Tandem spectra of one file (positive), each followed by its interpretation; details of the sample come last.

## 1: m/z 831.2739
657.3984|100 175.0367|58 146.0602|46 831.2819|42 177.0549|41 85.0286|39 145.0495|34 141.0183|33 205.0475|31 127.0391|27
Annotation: Fragments with one fitting formula: 85.0286 C4H5O2+. Elutes at 229 s.

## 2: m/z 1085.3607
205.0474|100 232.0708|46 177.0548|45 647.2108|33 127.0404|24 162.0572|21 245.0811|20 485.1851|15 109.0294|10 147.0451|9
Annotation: Fragments with one fitting formula: 109.0294 C6H5O2+. Elutes at 241 s.

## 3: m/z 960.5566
127.0390|100 [C6H7O3+] 145.0496|72 [C6H9O4+] 103.0390|71 [C4H7O3+] 163.0601|61 [C6H11O5+] 85.0285|46 [C4H5O2+] 307.1014|30 [C12H19O9+] 177.0548|27 [C10H9O3+] 187.0598|17 [C8H11O5+] 109.0283|16 [C6H5O2+] 289.0904|14 [C12H17O8+]
Annotation: Ion formula probably C48H82NO18+. Confidence 0.59. Elutes at 248 s.

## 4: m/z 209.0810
84.9599|100 149.0599|81 [C9H9O2+ (C2H4O2 lost)] 121.0649|42 [C8H9O+ (C3H4O3 lost)] 106.0414|35 [C7H6O+•] 143.9969|32 177.0548|32 [C10H9O3+ (CH4O lost)] 102.9703|19 91.0542|15 [C7H7+ (C4H6O4 lost)] 93.0345|15 [C6H5O+ (C5H8O3 lost)] 125.0597|15 [C7H9O2+ (C4H4O2 lost)]
Annotation: Composition C11H13O4+; not identified further. Confidence 0.99. Elutes at 226 s.

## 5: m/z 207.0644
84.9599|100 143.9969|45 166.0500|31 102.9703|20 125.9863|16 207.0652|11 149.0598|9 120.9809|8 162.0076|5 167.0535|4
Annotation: Probably not a sample metabolite as such: calcium adduct ion, CaC5H15N2O4+. Confidence 0.87. Elutes at 240 s.

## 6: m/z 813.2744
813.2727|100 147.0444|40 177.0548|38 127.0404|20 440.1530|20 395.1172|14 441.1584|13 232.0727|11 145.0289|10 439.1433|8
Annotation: No annotation. Elutes at 254 s.

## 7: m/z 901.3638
901.3633|100 [C48H54N4NaO12+ precursor] 611.2359|4 595.2074|3 637.2170|3 177.0544|2 [C10H9O3+] 162.0553|2 [C9H8NO2+] 109.0285|2 [C6H5O2+] 612.2410|2 127.0405|1 596.2079|1
Annotation: Likely formula C48H54N4O12 ([M+Na]+, ion C48H54N4NaO12+). This ion alone may not settle the call. Confidence 0.83. Elutes at 228 s.

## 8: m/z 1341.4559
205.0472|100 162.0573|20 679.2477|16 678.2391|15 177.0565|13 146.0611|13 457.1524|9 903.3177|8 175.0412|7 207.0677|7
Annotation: Unknown. Elutes at 237 s.

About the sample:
Sample origin: Zea mays with Bacillus subtilis
Mass spectrometer: Q-Exactive
Study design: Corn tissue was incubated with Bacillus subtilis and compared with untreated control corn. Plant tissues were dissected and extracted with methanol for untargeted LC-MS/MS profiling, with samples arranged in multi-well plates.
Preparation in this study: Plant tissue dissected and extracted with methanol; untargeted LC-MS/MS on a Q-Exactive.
Extract: methanol
Material: corn plant tissue
Treatment: Bacillus subtilis inoculation
Study: Corn-Bacillus Interaction V
